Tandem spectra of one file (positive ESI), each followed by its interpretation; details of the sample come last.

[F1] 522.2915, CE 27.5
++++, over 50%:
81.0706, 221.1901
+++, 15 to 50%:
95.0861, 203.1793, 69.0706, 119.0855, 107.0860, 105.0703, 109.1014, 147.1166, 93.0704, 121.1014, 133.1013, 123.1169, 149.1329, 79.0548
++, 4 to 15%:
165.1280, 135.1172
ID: By mass alone: 165.1280 C11H17O+, 149.1329 C11H17+, 147.1166 C11H15+, 135.1172 C10H15+, 133.1013 C10H13+, 123.1169 C9H15+, 121.1014 C9H13+, 119.0855 C9H11+, 109.1014 C8H13+, 107.0860 C8H11+, 105.0703 C8H9+, 95.0861 C7H11+, 93.0704 C7H9+, 79.0548 C6H7+.

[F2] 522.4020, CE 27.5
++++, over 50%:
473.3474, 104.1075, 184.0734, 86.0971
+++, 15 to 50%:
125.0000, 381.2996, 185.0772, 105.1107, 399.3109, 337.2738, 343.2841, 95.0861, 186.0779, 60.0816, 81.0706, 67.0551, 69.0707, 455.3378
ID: By mass alone: 104.1075 C5H14NO+, 95.0861 C7H11+.

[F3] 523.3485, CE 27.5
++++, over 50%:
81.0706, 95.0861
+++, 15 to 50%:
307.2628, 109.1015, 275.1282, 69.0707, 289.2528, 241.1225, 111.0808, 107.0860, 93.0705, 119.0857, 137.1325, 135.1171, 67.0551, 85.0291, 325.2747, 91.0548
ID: By mass alone: 137.1325 C10H17+, 135.1171 C10H15+, 119.0857 C9H11+, 111.0808 C7H11O+, 109.1015 C8H13+, 107.0860 C8H11+, 95.0861 C7H11+, 91.0548 C7H7+.

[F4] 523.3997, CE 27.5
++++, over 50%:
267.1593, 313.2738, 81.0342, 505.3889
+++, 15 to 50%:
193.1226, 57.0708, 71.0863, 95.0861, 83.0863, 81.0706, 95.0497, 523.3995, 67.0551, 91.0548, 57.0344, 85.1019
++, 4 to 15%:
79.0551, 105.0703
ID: Ion C31H55O6+, likely [M+H]+ of C31H54O6; structure open.
Fragment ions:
  57.0344 C3H5O+
  57.0708 C4H9+
  67.0551 C5H7+
  71.0863 C5H11+
  79.0551 C6H7+
  81.0342 C5H5O+
  81.0706 C6H9+
  83.0863 C6H11+
  85.1019 C6H13+
  91.0548 C7H7+
  95.0497 C6H7O+
  95.0861 C7H11+
  105.0703 C8H9+
  193.1226 C12H17O2+
  267.1593 C15H23O4+
  313.2738 C19H37O3+
  505.3889 C31H53O5+ loss of H2O
  523.3995 precursor

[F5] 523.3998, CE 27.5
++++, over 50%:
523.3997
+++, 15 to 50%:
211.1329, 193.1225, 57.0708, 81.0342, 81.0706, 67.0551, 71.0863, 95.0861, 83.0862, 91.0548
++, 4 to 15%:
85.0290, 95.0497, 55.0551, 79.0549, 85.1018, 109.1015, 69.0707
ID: Best ion formula, uncertain: C31H55O6+.
Fragment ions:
  55.0551 C4H7+
  57.0708 C4H9+
  67.0551 C5H7+
  69.0707 C5H9+
  71.0863 C5H11+
  79.0549 C6H7+
  81.0342 C5H5O+
  81.0706 C6H9+
  83.0862 C6H11+
  85.0290 C4H5O2+
  85.1018 C6H13+
  91.0548 C7H7+
  95.0497 C6H7O+
  95.0861 C7H11+
  109.1015 C8H13+
  193.1225 C12H17O2+
  211.1329 C12H19O3+
  523.3997 precursor

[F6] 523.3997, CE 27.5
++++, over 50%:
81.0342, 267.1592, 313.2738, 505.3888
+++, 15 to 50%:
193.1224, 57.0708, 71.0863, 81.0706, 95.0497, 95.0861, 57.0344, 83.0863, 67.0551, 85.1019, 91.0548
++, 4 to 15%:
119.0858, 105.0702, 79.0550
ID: Ion C31H55O6+, likely [M+H]+ of C31H54O6; structure open.
Fragment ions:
  57.0344 C3H5O+
  57.0708 C4H9+
  67.0551 C5H7+
  71.0863 C5H11+
  79.0550 C6H7+
  81.0342 C5H5O+
  81.0706 C6H9+
  83.0863 C6H11+
  85.1019 C6H13+
  91.0548 C7H7+
  95.0497 C6H7O+
  95.0861 C7H11+
  105.0702 C8H9+
  119.0858 C9H11+
  193.1224 C12H17O2+
  267.1592 C15H23O4+
  313.2738 C19H37O3+
  505.3888 C31H53O5+ loss of H2O

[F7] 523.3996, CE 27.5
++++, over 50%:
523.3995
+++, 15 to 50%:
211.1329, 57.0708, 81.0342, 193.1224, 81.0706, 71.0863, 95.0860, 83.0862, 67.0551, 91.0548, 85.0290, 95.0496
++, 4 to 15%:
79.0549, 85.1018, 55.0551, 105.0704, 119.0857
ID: Best ion formula, uncertain: C31H55O6+.
Fragment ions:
  55.0551 C4H7+
  57.0708 C4H9+
  67.0551 C5H7+
  71.0863 C5H11+
  79.0549 C6H7+
  81.0342 C5H5O+
  81.0706 C6H9+
  83.0862 C6H11+
  85.0290 C4H5O2+
  85.1018 C6H13+
  91.0548 C7H7+
  95.0496 C6H7O+
  95.0860 C7H11+
  105.0704 C8H9+
  119.0857 C9H11+
  193.1224 C12H17O2+
  211.1329 C12H19O3+
  523.3995 precursor

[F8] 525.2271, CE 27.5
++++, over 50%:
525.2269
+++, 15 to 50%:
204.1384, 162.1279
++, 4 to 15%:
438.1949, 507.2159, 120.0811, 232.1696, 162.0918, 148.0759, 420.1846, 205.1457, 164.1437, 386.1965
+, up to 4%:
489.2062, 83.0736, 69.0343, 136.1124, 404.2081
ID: Precursor loses H2O to 507.2159. Candidate ion formulas, none certain: C25H37N2O8S+ (score 0.64, explains 93%). The first would be C25H36N2O8S as [M+H]+. Under C25H37N2O8S+: peaks explained: 507.2159 C25H35N2O7S+, 489.2062 C25H33N2O6S+, 438.1949 C22H32NO6S+, 420.1846 C22H30NO5S+, 404.2081 C22H30NO6+, 386.1965 C22H28NO5+, 232.1696 C15H22NO+, 204.1384 C13H18NO+, 164.1437 C11H18N+, 162.1279 C11H16N+, 162.0918 C10H12NO+, 148.0759 C9H10NO+, 136.1124 C9H14N+, 120.0811 C8H10N+, 69.0343 C4H5O+.

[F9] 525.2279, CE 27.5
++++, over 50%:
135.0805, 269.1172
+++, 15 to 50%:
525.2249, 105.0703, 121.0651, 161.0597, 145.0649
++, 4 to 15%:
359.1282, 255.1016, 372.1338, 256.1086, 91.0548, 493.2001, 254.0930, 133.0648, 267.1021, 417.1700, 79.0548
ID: Candidate ion formulas, none certain: C33H33O6+ (score 0.89, explains 96%). Under C33H33O6+: assigned ions: 493.2001 C32H29O5+, 417.1700 C26H25O5+, 359.1282 C23H19O4+, 269.1172 C17H17O3+, 267.1021 C17H15O3+, 255.1016 C16H15O3+, 161.0597 C10H9O2+, 145.0649 C10H9O+, 135.0805 C9H11O+, 133.0648 C9H9O+, 121.0651 C8H9O+, 105.0703 C8H9+, 91.0548 C7H7+, 79.0548 C6H7+.

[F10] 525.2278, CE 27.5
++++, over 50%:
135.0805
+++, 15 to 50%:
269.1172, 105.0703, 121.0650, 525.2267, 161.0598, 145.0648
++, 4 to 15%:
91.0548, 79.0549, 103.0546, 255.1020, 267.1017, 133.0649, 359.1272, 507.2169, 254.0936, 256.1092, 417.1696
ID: Candidate ion formulas, none certain: C33H33O6+ (score 0.89, explains 96%). Under C33H33O6+: assigned ions: 507.2169 C33H31O5+, 417.1696 C26H25O5+, 359.1272 C23H19O4+, 269.1172 C17H17O3+, 267.1017 C17H15O3+, 255.1020 C16H15O3+, 161.0598 C10H9O2+, 145.0648 C10H9O+, 135.0805 C9H11O+, 133.0649 C9H9O+, 121.0650 C8H9O+, 105.0703 C8H9+, 103.0546 C8H7+, 91.0548 C7H7+, 79.0549 C6H7+.

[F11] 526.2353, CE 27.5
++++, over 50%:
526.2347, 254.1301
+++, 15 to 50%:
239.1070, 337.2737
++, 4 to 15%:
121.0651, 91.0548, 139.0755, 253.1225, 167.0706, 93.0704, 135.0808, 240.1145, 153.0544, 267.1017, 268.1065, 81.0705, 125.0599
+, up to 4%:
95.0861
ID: By mass alone: 167.0706 C9H11O3+, 153.0544 C8H9O3+, 135.0808 C9H11O+, 125.0599 C7H9O2+, 121.0651 C8H9O+, 95.0861 C7H11+, 93.0704 C7H9+, 91.0548 C7H7+, 81.0705 C6H9+.

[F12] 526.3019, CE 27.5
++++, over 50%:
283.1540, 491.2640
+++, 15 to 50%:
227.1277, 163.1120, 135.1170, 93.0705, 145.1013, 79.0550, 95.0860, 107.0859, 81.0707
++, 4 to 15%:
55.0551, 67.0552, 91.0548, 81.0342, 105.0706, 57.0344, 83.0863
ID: Ion C27H44NO9+, likely [M+NH4]+ of C27H40O9; structure open.
Fragment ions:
  55.0551 C4H7+
  57.0344 C3H5O+
  67.0552 C5H7+
  79.0550 C6H7+
  81.0342 C5H5O+
  81.0707 C6H9+
  83.0863 C6H11+
  91.0548 C7H7+
  93.0705 C7H9+
  95.0860 C7H11+
  105.0706 C8H9+
  107.0859 C8H11+
  135.1170 C10H15+
  145.1013 C11H13+
  163.1120 C11H15O+
  227.1277 C12H19O4+
  283.1540 C15H23O5+
  491.2640 C27H39O8+ loss of H2O + NH3

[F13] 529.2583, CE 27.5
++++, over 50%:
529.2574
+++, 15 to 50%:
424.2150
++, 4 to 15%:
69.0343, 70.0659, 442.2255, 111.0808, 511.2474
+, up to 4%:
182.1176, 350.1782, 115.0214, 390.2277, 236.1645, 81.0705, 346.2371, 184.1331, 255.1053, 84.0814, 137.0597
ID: Precursor loses H2O to 511.2474. By mass alone: 111.0808 C7H11O+, 84.0814 C5H10N+, 81.0705 C6H9+.

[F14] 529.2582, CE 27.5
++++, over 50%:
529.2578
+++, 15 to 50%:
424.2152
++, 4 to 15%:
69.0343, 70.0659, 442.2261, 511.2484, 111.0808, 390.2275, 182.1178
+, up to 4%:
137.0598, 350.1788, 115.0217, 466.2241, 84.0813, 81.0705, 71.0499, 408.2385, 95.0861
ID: Precursor loses H2O to 511.2484. By mass alone: 137.0598 C8H9O2+, 111.0808 C7H11O+, 95.0861 C7H11+, 84.0813 C5H10N+, 81.0705 C6H9+.

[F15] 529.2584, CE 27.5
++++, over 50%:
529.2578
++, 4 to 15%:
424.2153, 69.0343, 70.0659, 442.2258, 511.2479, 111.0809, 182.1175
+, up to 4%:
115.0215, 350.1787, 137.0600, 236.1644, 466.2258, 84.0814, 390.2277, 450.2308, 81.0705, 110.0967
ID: Precursor loses H2O to 511.2479. By mass alone: 137.0600 C8H9O2+, 111.0809 C7H11O+, 110.0967 C7H12N+, 84.0814 C5H10N+.

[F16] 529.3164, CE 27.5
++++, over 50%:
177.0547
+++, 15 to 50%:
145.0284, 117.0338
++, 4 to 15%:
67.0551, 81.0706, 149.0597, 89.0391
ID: Best ion formula, uncertain: C31H45O7+.
Fragment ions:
  67.0551 C5H7+
  81.0706 C6H9+
  89.0391 C7H5+
  117.0338 C8H5O+
  145.0284 C9H5O2+
  149.0597 C9H9O2+
  177.0547 C10H9O3+

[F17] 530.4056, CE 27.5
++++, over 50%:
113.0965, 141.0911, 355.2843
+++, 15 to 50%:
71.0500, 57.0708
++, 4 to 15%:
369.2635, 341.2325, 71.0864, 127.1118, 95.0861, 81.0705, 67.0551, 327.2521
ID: Candidate ion formulas, none certain: C29H56NO7+ (score 0.52, explains 67%). Under C29H56NO7+: fragments: 369.2635 C21H37O5+, 355.2843 C21H39O4+, 341.2325 C19H33O5+, 327.2521 C19H35O4+, 141.0911 C8H13O2+, 127.1118 C8H15O+, 113.0965 C7H13O+, 95.0861 C7H11+, 81.0705 C6H9+, 71.0864 C5H11+, 71.0500 C4H7O+, 67.0551 C5H7+, 57.0708 C4H9+.

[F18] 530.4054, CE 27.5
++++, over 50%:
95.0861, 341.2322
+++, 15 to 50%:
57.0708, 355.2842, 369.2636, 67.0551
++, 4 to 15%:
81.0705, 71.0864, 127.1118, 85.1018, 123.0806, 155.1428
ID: Best ion formula, uncertain: C29H56NO7+.
Fragment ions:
  57.0708 C4H9+
  67.0551 C5H7+
  71.0864 C5H11+
  81.0705 C6H9+
  85.1018 C6H13+
  95.0861 C7H11+
  123.0806 C8H11O+
  127.1118 C8H15O+
  155.1428 C10H19O+
  341.2322 C19H33O5+
  355.2842 C21H39O4+
  369.2636 C21H37O5+

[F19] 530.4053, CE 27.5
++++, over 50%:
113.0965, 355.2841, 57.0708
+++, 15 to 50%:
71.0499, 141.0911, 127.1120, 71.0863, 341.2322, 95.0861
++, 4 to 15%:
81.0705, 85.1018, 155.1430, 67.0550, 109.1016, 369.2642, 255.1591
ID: By mass alone: 155.1430 C10H19O+, 141.0911 C8H13O2+, 127.1120 C8H15O+, 113.0965 C7H13O+, 109.1016 C8H13+, 95.0861 C7H11+, 85.1018 C6H13+.

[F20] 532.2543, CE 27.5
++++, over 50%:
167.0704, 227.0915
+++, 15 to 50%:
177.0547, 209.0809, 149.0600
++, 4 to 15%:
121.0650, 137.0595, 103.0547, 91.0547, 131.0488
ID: Best ion formula, uncertain: C28H38NO9+.
Fragment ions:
  91.0547 C7H7+
  103.0547 C8H7+
  121.0650 C8H9O+
  131.0488 C9H7O+
  137.0595 C8H9O2+
  149.0600 C9H9O2+
  167.0704 C9H11O3+
  177.0547 C10H9O3+
  209.0809 C11H13O4+
  227.0915 C11H15O5+

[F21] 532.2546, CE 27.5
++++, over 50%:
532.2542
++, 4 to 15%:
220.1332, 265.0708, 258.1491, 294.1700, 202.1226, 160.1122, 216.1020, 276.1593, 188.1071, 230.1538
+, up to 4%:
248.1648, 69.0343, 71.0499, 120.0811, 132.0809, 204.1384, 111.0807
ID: Best ion formula, uncertain: C28H38NO9+.
Fragment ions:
  69.0343 C4H5O+
  71.0499 C4H7O+
  111.0807 C7H11O+
  120.0811 C8H10N+
  132.0809 C9H10N+
  160.1122 C11H14N+
  188.1071 C12H14NO+
  202.1226 C13H16NO+
  204.1384 C13H18NO+
  216.1020 C13H14NO2+
  220.1332 C13H18NO2+
  230.1538 C15H20NO+
  248.1648 C15H22NO2+
  258.1491 C16H20NO2+
  265.0708 C13H13O6+
  276.1593 C16H22NO3+
  294.1700 C16H24NO4+
  532.2542 precursor

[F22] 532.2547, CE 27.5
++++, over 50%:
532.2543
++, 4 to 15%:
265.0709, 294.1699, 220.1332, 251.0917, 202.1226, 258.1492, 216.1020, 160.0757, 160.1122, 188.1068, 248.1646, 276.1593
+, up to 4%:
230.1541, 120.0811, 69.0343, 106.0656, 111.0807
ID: Best ion formula, uncertain: C28H38NO9+.
Fragment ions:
  69.0343 C4H5O+
  106.0656 C7H8N+
  111.0807 C7H11O+
  120.0811 C8H10N+
  160.0757 C10H10NO+
  160.1122 C11H14N+
  188.1068 C12H14NO+
  202.1226 C13H16NO+
  216.1020 C13H14NO2+
  220.1332 C13H18NO2+
  230.1541 C15H20NO+
  248.1646 C15H22NO2+
  251.0917 C13H15O5+
  258.1492 C16H20NO2+
  265.0709 C13H13O6+
  276.1593 C16H22NO3+
  294.1699 C16H24NO4+
  532.2543 precursor

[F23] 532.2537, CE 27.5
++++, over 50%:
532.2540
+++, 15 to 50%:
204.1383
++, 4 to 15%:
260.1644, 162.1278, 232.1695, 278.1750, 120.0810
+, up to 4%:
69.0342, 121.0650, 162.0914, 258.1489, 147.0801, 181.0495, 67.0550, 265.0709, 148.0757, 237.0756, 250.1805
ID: Best ion formula, uncertain: C28H38NO9+.
Fragment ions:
  67.0550 C5H7+
  69.0342 C4H5O+
  120.0810 C8H10N+
  121.0650 C8H9O+
  147.0801 C10H11O+
  148.0757 C9H10NO+
  162.0914 C10H12NO+
  162.1278 C11H16N+
  181.0495 C9H9O4+
  204.1383 C13H18NO+
  232.1695 C15H22NO+
  237.0756 C12H13O5+
  250.1805 C15H24NO2+
  258.1489 C16H20NO2+
  260.1644 C16H22NO2+
  265.0709 C13H13O6+
  278.1750 C16H24NO3+
  532.2540 precursor

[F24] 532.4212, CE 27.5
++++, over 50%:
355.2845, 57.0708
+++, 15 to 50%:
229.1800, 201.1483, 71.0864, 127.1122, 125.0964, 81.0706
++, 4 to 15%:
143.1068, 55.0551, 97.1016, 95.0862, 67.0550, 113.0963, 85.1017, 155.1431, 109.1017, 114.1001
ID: Best ion formula, uncertain: C29H58NO7+.
Fragment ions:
  55.0551 C4H7+
  57.0708 C4H9+
  67.0550 C5H7+
  71.0864 C5H11+
  81.0706 C6H9+
  85.1017 C6H13+
  95.0862 C7H11+
  97.1016 C7H13+
  109.1017 C8H13+
  113.0963 C7H13O+
  125.0964 C8H13O+
  127.1122 C8H15O+
  143.1068 C8H15O2+
  155.1431 C10H19O+
  201.1483 C11H21O3+
  229.1800 C13H25O3+
  355.2845 C21H39O4+

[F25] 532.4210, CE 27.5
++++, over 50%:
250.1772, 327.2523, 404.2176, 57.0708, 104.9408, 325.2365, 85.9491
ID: Best ion formula, uncertain: C29H58NO7+. Some main peaks are unassigned, so the spectrum may be mixed.

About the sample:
Source given for the study: Stemona japonica
Instrument: Q Exactive
Title: Reference metabolome of Stemona japonica, several tissues, redundant spectra removed
